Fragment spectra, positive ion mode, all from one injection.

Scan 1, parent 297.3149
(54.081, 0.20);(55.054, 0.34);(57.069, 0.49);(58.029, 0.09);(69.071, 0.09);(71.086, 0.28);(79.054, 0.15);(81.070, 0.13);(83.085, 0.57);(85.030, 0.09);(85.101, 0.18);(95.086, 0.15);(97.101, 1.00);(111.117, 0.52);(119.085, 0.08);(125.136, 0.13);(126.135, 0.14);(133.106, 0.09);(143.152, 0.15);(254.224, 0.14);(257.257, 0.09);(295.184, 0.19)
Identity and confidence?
Tentatively phytol, CC(=CCO)CCCC(C)CCCC(C)CCCC(C)C or a related isomer (C20H40O, [M+H]+). Elutes at 10.8 min.
Peak assignments: 55.054 = C4H7+ | 57.069 = C4H9+ | 71.086 = C5H11+ | 81.070 = C6H9+ | 83.085 = C6H11+ | 85.101 = C6H13+ | 95.086 = C7H11+ | 97.101 = C7H13+ | 111.117 = C8H15+
Chance of each structure for C20H40O [M+H]+: phytol, CC(=CCO)CCCC(C)CCCC(C)CCCC(C)C: 0.57 | 3,7,11,15-tetramethylhexadec-1-en-1-ol, CC(C)CCCC(C)CCCC(C)CCCC(C)C=CO: 0.07 | other: 0.36

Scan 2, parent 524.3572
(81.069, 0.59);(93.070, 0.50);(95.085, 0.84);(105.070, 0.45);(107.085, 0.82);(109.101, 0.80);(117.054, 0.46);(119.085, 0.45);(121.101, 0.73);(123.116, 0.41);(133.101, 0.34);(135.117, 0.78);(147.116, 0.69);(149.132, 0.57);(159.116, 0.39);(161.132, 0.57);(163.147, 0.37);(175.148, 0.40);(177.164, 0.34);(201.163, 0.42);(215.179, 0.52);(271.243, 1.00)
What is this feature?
Formula candidates: C29H50NO7+, score 0.79. Assuming C29H50NO7+: fragments: 271.243 C20H31+, 215.179 C16H23+, 201.163 C15H21+, 177.164 C13H21+, 175.148 C13H19+, 163.147 C12H19+, 161.132 C12H17+, 159.116 C12H15+, 149.132 C11H17+, 147.116 C11H15+, 135.117 C10H15+, 133.101 C10H13+, 123.116 C9H15+, 121.101 C9H13+, 119.085 C9H11+, 117.054 C5H9O3+, 109.101 C8H13+, 107.085 C8H11+, 105.070 C8H9+, 95.085 C7H11+, 93.070 C7H9+, 81.069 C6H9+. Elutes at 10.9 min.

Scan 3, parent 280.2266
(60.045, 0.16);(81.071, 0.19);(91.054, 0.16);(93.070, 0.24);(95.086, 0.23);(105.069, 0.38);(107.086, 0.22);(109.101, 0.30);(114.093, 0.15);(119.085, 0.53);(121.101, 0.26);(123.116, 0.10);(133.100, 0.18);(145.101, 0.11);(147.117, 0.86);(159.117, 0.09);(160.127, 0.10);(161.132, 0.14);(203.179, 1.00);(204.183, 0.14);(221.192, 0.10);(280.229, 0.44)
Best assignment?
Ion C17H30NO2+, likely [M+H]+ of C17H29NO2; structure open. Elutes at 11.0 min.
Peak assignments: 60.045 = C2H6NO+ | 81.071 = C6H9+ | 91.054 = C7H7+ | 93.070 = C7H9+ | 95.086 = C7H11+ | 105.069 = C8H9+ | 107.086 = C8H11+ | 109.101 = C8H13+ | 119.085 = C9H11+ | 121.101 = C9H13+ | 145.101 = C11H13+ | 147.117 = C11H15+ | 161.132 = C12H17+ | 203.179 = C15H23+ (C2H7NO2 lost) | 280.229 = C17H30NO2+ (precursor)

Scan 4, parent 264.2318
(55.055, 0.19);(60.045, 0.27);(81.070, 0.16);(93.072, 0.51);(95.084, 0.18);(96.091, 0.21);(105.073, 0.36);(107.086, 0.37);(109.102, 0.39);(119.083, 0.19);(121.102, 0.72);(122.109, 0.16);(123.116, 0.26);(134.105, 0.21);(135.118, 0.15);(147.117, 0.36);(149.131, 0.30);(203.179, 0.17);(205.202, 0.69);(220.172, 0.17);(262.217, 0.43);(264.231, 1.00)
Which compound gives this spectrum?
Ion formula C17H30NO+; adduct and structure open. Elutes at 11.1 min.

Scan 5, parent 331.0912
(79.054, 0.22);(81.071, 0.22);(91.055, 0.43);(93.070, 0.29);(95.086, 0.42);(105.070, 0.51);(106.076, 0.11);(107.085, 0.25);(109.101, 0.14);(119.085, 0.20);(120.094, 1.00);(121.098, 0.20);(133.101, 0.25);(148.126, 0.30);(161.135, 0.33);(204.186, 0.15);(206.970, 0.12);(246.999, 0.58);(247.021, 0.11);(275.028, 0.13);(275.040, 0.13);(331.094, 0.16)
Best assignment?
Precursor loses C4H8 to 275.028. Fragments with one fitting formula: 133.101 C10H13+, 119.085 C9H11+, 109.101 C8H13+, 105.070 C8H9+, 95.086 C7H11+, 93.070 C7H9+, 91.055 C7H7+, 79.054 C6H7+. Formula candidates: C12H21NaO7P+, score 0.20. Elutes at 11.1 min.

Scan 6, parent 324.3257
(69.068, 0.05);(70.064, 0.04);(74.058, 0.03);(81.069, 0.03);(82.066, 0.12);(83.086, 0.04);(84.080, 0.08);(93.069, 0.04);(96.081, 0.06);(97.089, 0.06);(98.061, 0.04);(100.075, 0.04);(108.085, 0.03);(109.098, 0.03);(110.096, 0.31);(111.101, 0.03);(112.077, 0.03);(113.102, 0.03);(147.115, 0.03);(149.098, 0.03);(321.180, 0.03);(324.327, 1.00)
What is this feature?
Tentative composition C21H42NO+. Elutes at 11.4 min.
Peak assignments: 70.064 = C4H8N+ | 81.069 = C6H9+ | 82.066 = C5H8N+ | 83.086 = C6H11+ | 84.080 = C5H10N+ | 93.069 = C7H9+ | 96.081 = C6H10N+ | 100.075 = C5H10NO+ | 110.096 = C7H12N+ | 324.327 = C21H42NO+ (precursor)

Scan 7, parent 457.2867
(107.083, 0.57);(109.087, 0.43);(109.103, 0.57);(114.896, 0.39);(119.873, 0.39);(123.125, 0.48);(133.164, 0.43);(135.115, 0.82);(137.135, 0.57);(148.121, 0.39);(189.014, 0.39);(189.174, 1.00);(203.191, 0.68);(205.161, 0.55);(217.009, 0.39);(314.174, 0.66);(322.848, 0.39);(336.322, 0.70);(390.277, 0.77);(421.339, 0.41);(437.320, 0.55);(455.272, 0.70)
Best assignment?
Unassigned. Elutes at 11.7 min.

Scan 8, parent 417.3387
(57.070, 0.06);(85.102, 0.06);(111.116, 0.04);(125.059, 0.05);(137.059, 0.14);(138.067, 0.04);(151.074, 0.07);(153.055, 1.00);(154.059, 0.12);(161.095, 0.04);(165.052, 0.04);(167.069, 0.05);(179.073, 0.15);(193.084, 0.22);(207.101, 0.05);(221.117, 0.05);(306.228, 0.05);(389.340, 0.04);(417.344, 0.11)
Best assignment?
Fragments with one fitting formula: 85.102 C6H13+, 57.070 C4H9+. Formula candidates: C24H49O3S+, score 0.35. Elutes at 12.0 min.

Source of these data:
Organism or sample type: Dictyotales
Mass spectrometer: UHPLC-ESI-MS qTof
Preparation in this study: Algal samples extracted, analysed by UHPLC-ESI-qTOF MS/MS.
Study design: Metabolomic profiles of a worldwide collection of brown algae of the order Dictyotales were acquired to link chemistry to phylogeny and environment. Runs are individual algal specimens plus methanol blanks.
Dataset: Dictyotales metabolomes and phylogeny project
